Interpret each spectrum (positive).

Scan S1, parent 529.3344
52.9353 37
70.0655 655 C4H8N+
72.0812 575 C4H10N+
74.0603 53 C3H8NO+
84.0445 169 C4H6NO+
84.0809 234 C5H10N+
86.0966 999 C5H12N+
87.0556 46 C3H7N2O+
99.9215 38
101.0712 55 C4H9N2O+
102.0555 63 C4H8NO2+
110.0712 90 C5H8N3+
120.0816 56 C8H10N+
129.1024 173 C6H13N2O+
130.0501 349 C5H8NO3+
143.1179 84 C7H15N2O+
147.0766 689 C5H11N2O3+
169.0970 50 C8H13N2O2+
171.1133 86 C8H15N2O2+
185.1652 471 C10H21N2O+
213.1599 174 C11H21N2O2+
215.1414 38
270.1825 352
301.0728 194
340.8729 51
355.2705 200 C18H35N4O3+
518.7147 47
Result: Ion C24H45N6O7+, likely [M+H]+ of C24H44N6O7; structure open. Likely class: Carboxylic acids and derivatives. Confidence 0.86. Retention 160 s.

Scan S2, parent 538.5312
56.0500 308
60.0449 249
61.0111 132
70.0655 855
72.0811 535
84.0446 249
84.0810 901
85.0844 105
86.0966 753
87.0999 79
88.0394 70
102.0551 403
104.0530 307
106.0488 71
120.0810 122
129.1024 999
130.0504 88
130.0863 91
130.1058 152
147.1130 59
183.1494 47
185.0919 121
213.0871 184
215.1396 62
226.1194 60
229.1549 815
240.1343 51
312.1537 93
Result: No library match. Formula candidates: C33H68N3O2+ (65% of fragment height). Fragments with one fitting formula: 147.1130 C6H15N2O2+, 130.0863 C6H12NO2+, 130.0504 C5H8NO3+, 129.1024 C6H13N2O+, 120.0810 C8H10N+, 102.0551 C4H8NO2+, 88.0394 C3H6NO2+, 86.0966 C5H12N+, 84.0810 C5H10N+, 84.0446 C4H6NO+, 72.0811 C4H10N+, 70.0655 C4H8N+, 60.0449 C2H6NO+, 56.0500 C3H6N+. Commonly read as 86.0966 (leucine or isoleucine immonium), 84.0810 (lysine or pipecolate immonium), 84.0446 (glutamate or glutamine fragment), though other structures fit. Retention 168 s.

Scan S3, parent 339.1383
56.0500 60 C3H6N+
61.0111 177 C2H5S+
78.8928 31
91.0135 35
98.0600 210 C5H8NO+
104.0529 447 C4H10NS+
120.0809 999 C8H10N+
136.0759 76 C8H10NO+
146.0636 342 C6H12NOS+
164.0706 994 C9H10NO2+
166.0866 765 C9H12NO2+
167.0888 48
182.0810 523 C9H12NO3+
Result: [M+H]+ of C16H22N2O4S; probably N-acetyl-methionyl-phenylalanine, CSCCC(NC(C)=O)C(=O)NC(Cc1ccccc1)C(=O)O or a near isomer. Likely class: Carboxylic acids and derivatives. Confidence 0.75. Retention 202 s.
Chance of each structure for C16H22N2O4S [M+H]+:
  N-acetyl-methionyl-phenylalanine, CSCCC(NC(C)=O)C(=O)NC(Cc1ccccc1)C(=O)O: 75%
  none of these: 25%

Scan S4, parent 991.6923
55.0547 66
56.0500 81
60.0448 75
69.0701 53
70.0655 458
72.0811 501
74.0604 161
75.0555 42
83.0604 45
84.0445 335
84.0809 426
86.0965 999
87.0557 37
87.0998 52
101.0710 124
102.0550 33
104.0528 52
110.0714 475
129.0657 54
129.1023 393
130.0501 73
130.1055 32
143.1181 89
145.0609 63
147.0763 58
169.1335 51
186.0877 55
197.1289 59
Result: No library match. Formula: undetermined. Fragments with one fitting formula: 169.1335 C9H17N2O+, 147.0763 C5H11N2O3+, 145.0609 C5H9N2O3+, 143.1181 C7H15N2O+, 130.0501 C5H8NO3+, 129.1023 C6H13N2O+, 129.0657 C5H9N2O2+, 110.0714 C5H8N3+, 101.0710 C4H9N2O+, 86.0965 C5H12N+, 84.0809 C5H10N+, 84.0445 C4H6NO+, 74.0604 C3H8NO+, 72.0811 C4H10N+, 70.0655 C4H8N+, 69.0701 C5H9+, 60.0448 C2H6NO+, 56.0500 C3H6N+, 55.0547 C4H7+. Commonly read as 110.0714 (histidine immonium), 86.0965 (leucine or isoleucine immonium), 84.0809 (lysine or pipecolate immonium), though other structures fit. Retention 207 s.

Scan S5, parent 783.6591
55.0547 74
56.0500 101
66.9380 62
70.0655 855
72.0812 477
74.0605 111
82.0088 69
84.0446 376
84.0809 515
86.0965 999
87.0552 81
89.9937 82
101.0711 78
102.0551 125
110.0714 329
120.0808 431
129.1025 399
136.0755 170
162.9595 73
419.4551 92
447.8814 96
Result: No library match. Formula: undetermined. Fragments with one fitting formula: 136.0755 C8H10NO+, 129.1025 C6H13N2O+, 120.0808 C8H10N+, 110.0714 C5H8N3+, 102.0551 C4H8NO2+, 101.0711 C4H9N2O+, 87.0552 C3H7N2O+, 86.0965 C5H12N+, 84.0809 C5H10N+, 84.0446 C4H6NO+, 74.0605 C3H8NO+, 72.0812 C4H10N+, 70.0655 C4H8N+, 56.0500 C3H6N+, 55.0547 C4H7+. Commonly read as 136.0755 (tyrosine immonium), 120.0808 (phenylalanine immonium), 110.0714 (histidine immonium), though other structures fit. Retention 248 s.

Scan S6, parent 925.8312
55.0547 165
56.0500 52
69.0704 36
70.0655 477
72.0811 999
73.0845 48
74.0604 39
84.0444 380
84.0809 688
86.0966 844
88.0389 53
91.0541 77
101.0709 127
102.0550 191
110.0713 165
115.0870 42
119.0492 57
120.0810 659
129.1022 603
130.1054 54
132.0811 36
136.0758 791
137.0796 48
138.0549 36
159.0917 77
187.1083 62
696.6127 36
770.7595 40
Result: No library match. Formula: undetermined. Fragments with one fitting formula: 159.0917 C10H11N2+, 136.0758 C8H10NO+, 129.1022 C6H13N2O+, 120.0810 C8H10N+, 110.0713 C5H8N3+, 102.0550 C4H8NO2+, 101.0709 C4H9N2O+, 91.0541 C7H7+, 88.0389 C3H6NO2+, 86.0966 C5H12N+, 84.0809 C5H10N+, 84.0444 C4H6NO+, 72.0811 C4H10N+, 70.0655 C4H8N+, 56.0500 C3H6N+, 55.0547 C4H7+. Commonly read as 136.0758 (tyrosine immonium), 120.0810 (phenylalanine immonium), 110.0713 (histidine immonium), though other structures fit. Retention 256 s.

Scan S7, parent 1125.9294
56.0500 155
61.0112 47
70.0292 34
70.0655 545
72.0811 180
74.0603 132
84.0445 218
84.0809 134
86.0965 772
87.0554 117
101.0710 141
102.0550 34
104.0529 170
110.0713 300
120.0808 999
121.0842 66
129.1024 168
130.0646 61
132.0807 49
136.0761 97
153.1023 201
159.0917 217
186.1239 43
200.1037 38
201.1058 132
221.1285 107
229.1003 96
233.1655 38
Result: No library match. Formula: undetermined. Fragments with one fitting formula: 159.0917 C10H11N2+, 153.1023 C8H13N2O+, 136.0761 C8H10NO+, 129.1024 C6H13N2O+, 120.0808 C8H10N+, 110.0713 C5H8N3+, 101.0710 C4H9N2O+, 87.0554 C3H7N2O+, 86.0965 C5H12N+, 84.0809 C5H10N+, 84.0445 C4H6NO+, 74.0603 C3H8NO+, 72.0811 C4H10N+, 70.0655 C4H8N+, 56.0500 C3H6N+. Commonly read as 159.0917 (tryptophan immonium), 120.0808 (phenylalanine immonium), 110.0713 (histidine immonium), though other structures fit. Retention 266 s.

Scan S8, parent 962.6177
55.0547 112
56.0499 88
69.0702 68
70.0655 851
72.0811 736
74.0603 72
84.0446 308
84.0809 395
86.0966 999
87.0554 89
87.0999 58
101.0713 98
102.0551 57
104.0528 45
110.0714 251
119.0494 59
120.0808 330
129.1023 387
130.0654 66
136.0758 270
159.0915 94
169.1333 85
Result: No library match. Formula: undetermined. Fragments with one fitting formula: 159.0915 C10H11N2+, 136.0758 C8H10NO+, 130.0654 C9H8N+, 129.1023 C6H13N2O+, 120.0808 C8H10N+, 110.0714 C5H8N3+, 102.0551 C4H8NO2+, 101.0713 C4H9N2O+, 87.0554 C3H7N2O+, 86.0966 C5H12N+, 84.0809 C5H10N+, 84.0446 C4H6NO+, 74.0603 C3H8NO+, 72.0811 C4H10N+, 70.0655 C4H8N+, 69.0702 C5H9+, 56.0499 C3H6N+, 55.0547 C4H7+. Commonly read as 136.0758 (tyrosine immonium), 120.0808 (phenylalanine immonium), 110.0714 (histidine immonium), though other structures fit. Retention 277 s.

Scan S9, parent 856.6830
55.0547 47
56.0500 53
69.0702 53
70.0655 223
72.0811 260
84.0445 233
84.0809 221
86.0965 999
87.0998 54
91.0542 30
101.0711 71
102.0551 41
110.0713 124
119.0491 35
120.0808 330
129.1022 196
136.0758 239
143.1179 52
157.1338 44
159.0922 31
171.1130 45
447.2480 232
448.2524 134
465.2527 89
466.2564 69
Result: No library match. Formula: undetermined. Fragments with one fitting formula: 143.1179 C7H15N2O+, 136.0758 C8H10NO+, 129.1022 C6H13N2O+, 120.0808 C8H10N+, 110.0713 C5H8N3+, 101.0711 C4H9N2O+, 86.0965 C5H12N+, 84.0809 C5H10N+, 84.0445 C4H6NO+, 72.0811 C4H10N+, 70.0655 C4H8N+, 69.0702 C5H9+, 56.0500 C3H6N+. Commonly read as 136.0758 (tyrosine immonium), 120.0808 (phenylalanine immonium), 86.0965 (leucine or isoleucine immonium), though other structures fit. Retention 296 s.

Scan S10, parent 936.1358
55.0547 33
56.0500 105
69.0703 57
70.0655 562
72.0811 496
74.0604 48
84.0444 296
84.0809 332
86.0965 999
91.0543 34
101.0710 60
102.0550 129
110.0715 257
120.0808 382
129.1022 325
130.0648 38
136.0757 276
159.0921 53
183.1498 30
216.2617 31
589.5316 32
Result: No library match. Formula: undetermined. Fragments with one fitting formula: 159.0921 C10H11N2+, 136.0757 C8H10NO+, 129.1022 C6H13N2O+, 120.0808 C8H10N+, 110.0715 C5H8N3+, 102.0550 C4H8NO2+, 101.0710 C4H9N2O+, 86.0965 C5H12N+, 84.0809 C5H10N+, 84.0444 C4H6NO+, 72.0811 C4H10N+, 70.0655 C4H8N+, 69.0703 C5H9+, 56.0500 C3H6N+. Commonly read as 136.0757 (tyrosine immonium), 120.0808 (phenylalanine immonium), 110.0715 (histidine immonium), though other structures fit. Retention 296 s.

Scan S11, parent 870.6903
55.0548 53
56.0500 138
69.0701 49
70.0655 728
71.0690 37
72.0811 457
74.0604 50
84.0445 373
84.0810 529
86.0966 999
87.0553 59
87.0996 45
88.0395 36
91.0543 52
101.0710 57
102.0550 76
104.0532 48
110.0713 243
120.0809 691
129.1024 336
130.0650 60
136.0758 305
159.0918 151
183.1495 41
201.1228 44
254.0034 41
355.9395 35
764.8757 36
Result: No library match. Formula: undetermined. Fragments with one fitting formula: 159.0918 C10H11N2+, 136.0758 C8H10NO+, 130.0650 C9H8N+, 129.1024 C6H13N2O+, 120.0809 C8H10N+, 110.0713 C5H8N3+, 102.0550 C4H8NO2+, 101.0710 C4H9N2O+, 91.0543 C7H7+, 87.0553 C3H7N2O+, 86.0966 C5H12N+, 84.0810 C5H10N+, 84.0445 C4H6NO+, 74.0604 C3H8NO+, 72.0811 C4H10N+, 70.0655 C4H8N+, 56.0500 C3H6N+, 55.0548 C4H7+. Commonly read as 159.0918 (tryptophan immonium), 136.0758 (tyrosine immonium), 120.0809 (phenylalanine immonium), though other structures fit. Retention 311 s.

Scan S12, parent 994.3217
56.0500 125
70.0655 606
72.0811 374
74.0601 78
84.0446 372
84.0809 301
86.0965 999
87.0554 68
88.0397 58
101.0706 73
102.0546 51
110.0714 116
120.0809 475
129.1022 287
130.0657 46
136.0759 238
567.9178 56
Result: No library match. Formula: undetermined. Fragments with one fitting formula: 136.0759 C8H10NO+, 129.1022 C6H13N2O+, 120.0809 C8H10N+, 110.0714 C5H8N3+, 102.0546 C4H8NO2+, 101.0706 C4H9N2O+, 88.0397 C3H6NO2+, 87.0554 C3H7N2O+, 86.0965 C5H12N+, 84.0809 C5H10N+, 84.0446 C4H6NO+, 74.0601 C3H8NO+, 72.0811 C4H10N+, 70.0655 C4H8N+, 56.0500 C3H6N+. Commonly read as 136.0759 (tyrosine immonium), 120.0809 (phenylalanine immonium), 86.0965 (leucine or isoleucine immonium), though other structures fit. Retention 317 s.

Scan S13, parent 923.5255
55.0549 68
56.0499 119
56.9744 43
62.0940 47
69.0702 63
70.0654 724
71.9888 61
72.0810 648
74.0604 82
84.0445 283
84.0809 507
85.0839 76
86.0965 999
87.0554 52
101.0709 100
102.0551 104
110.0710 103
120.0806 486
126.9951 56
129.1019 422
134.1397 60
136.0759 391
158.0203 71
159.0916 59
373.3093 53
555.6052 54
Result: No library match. Formula: undetermined. Fragments with one fitting formula: 159.0916 C10H11N2+, 136.0759 C8H10NO+, 120.0806 C8H10N+, 110.0710 C5H8N3+, 102.0551 C4H8NO2+, 101.0709 C4H9N2O+, 87.0554 C3H7N2O+, 86.0965 C5H12N+, 84.0809 C5H10N+, 84.0445 C4H6NO+, 74.0604 C3H8NO+, 72.0810 C4H10N+, 70.0654 C4H8N+, 69.0702 C5H9+, 56.0499 C3H6N+, 55.0549 C4H7+. Commonly read as 136.0759 (tyrosine immonium), 120.0806 (phenylalanine immonium), 86.0965 (leucine or isoleucine immonium), though other structures fit. Retention 323 s.

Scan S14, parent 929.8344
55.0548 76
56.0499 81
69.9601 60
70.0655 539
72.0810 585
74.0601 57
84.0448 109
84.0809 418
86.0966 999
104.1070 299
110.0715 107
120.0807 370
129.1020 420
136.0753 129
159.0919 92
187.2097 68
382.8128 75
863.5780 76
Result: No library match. Formula: undetermined. Fragments with one fitting formula: 159.0919 C10H11N2+, 129.1020 C6H13N2O+, 120.0807 C8H10N+, 110.0715 C5H8N3+, 104.1070 C5H14NO+, 86.0966 C5H12N+, 84.0809 C5H10N+, 84.0448 C4H6NO+, 74.0601 C3H8NO+, 72.0810 C4H10N+, 70.0655 C4H8N+, 56.0499 C3H6N+, 55.0548 C4H7+. Commonly read as 120.0807 (phenylalanine immonium), 104.1070 (choline), 86.0966 (leucine or isoleucine immonium), though other structures fit. Retention 346 s.

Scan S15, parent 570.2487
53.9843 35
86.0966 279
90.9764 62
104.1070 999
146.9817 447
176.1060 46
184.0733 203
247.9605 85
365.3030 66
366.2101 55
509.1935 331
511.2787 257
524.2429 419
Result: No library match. Formula: undetermined. Mass differences fit CH2O2 to 524.2429. Fragments with one fitting formula: 104.1070 C5H14NO+, 86.0966 C5H12N+. Commonly read as 104.1070 (choline), though other structures fit. Retention 392 s.
